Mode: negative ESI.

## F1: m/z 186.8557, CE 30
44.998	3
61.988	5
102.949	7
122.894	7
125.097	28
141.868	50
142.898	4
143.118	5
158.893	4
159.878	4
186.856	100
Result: Unknown. The spectrum may be mixed. Eluted at 1.4 min.

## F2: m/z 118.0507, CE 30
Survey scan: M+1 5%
59.014	24 "C2H3O2- (C2H5NO lost)"
73.029	5 "C3H5O2- (CH3NO lost)"
74.025	100 "C2H4NO2- (C2H4O lost)"
75.008	6 "C2H3O3- (C2H5N lost)"
118.051	52 "C4H8NO3- precursor"
Result: [M-H]- of C4H9NO3; best candidate, uncertain: threonine, CC(O)C(N)C(=O)O. Estimated probability 0.70. Eluted at 1.4 min.
Ranked candidates for C4H9NO3 [M-H]-: threonine, CC(O)C(N)C(=O)O (0.70); none of these (0.30)

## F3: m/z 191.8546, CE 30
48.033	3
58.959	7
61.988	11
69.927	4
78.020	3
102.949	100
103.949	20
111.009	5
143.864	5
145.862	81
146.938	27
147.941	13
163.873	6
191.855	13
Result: Reads as inorganic or metal-containing ion. Estimated probability 0.80. Eluted at 1.4 min.

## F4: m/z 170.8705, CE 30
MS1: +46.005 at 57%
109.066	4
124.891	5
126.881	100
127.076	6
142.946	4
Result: Reads as inorganic or metal-containing ion. Estimated probability 0.80. Eluted at 1.4 min.

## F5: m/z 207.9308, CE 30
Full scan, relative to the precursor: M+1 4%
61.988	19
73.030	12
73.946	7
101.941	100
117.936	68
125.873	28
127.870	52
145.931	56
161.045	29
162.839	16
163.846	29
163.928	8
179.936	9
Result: Reads as inorganic or metal-containing ion. Estimated probability 0.80. Eluted at 1.4 min.

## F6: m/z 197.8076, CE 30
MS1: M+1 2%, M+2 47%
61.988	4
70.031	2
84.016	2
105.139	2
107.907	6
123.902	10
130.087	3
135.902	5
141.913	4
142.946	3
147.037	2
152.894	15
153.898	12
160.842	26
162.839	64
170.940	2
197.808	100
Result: Reads as inorganic or metal-containing ion. This scan alone may not settle the call. Estimated probability 0.78. Eluted at 1.4 min.

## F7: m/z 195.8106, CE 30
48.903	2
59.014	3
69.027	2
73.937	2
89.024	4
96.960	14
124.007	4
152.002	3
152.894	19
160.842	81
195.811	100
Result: Reads as inorganic or metal-containing ion. This scan alone may not settle the call. Estimated probability 0.78. Eluted at 1.4 min.

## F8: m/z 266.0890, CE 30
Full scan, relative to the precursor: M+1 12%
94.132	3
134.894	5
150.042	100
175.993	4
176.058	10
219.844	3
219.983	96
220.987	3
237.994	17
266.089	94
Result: [M-H]- of C10H13N5O4; best candidate, uncertain: 2'-Deoxyguanosine, N=c1nc(O)c2ncn(C3CC(O)C(CO)O3)c2[nH]1. Eluted at 1.4 min.

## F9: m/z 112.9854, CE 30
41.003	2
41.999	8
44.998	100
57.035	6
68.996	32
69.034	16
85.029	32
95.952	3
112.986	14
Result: C2F3O2-; most likely C2HF3O2 as [M-H]-. No structure assigned. Eluted at 1.4 min.

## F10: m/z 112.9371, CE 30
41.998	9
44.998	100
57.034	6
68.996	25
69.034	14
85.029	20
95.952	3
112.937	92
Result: Unknown. The spectrum may be mixed. Eluted at 1.4 min.

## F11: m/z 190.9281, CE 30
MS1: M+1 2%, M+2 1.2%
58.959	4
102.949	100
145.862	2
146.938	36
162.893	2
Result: Reads as inorganic or metal-containing ion. Estimated probability 0.80. Eluted at 1.4 min.

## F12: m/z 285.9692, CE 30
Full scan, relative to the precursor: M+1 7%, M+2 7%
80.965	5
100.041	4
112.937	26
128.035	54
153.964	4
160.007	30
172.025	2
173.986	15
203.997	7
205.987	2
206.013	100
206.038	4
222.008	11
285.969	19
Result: Tentative formulas, best first: C6H8NO8S2-, score 0.72. Top candidate: [M-H]- of C6H9NO8S2. Under C6H8NO8S2-: peaks explained: 222.008 C6H8NO6S-, 206.013 C6H8NO5S-, 203.997 C6H6NO5S-, 173.986 C5H4NO4S-, 160.007 C5H6NO3S-, 153.964 C2H4NO3S2-, 128.035 C5H6NO3-, 112.937 HO3S2-, 80.965 HO3S-. Precursor loses SO3 to 206.013. Eluted at 1.4 min.

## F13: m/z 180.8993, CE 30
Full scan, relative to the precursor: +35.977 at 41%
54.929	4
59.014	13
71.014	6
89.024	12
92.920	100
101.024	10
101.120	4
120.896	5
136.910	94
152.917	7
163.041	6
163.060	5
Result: Reads as inorganic or metal-containing ion. This scan alone may not settle the call. Estimated probability 0.78. Eluted at 1.4 min.

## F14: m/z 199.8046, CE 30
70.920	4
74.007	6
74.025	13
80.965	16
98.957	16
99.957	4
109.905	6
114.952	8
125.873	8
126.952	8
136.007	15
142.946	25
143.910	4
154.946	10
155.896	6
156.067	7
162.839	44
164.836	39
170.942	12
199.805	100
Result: Reads as inorganic or metal-containing ion. Estimated probability 0.80. Eluted at 1.4 min.

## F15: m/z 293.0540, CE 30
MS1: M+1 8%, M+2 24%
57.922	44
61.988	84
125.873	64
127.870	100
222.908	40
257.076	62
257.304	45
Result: Composition C10H14ClN2O6-; not identified further. This scan alone may not settle the call. Eluted at 1.4 min.

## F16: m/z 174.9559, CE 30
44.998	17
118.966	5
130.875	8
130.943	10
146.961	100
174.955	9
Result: Reads as inorganic or metal-containing ion. Estimated probability 0.65. Eluted at 1.4 min.

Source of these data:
Source: Mus musculus
Acquired on: Thermo Orbitrap Exploris 120
Preparation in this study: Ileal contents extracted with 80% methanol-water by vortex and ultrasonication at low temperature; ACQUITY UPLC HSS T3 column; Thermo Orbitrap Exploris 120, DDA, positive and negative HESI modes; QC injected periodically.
Strain: C57BL/6J
Time: 8 weeks
Dose: 0 mg/kg
Material: ileal contents
Treatment: saline control (gavage)
Extract: 80% methanol-water
Dataset: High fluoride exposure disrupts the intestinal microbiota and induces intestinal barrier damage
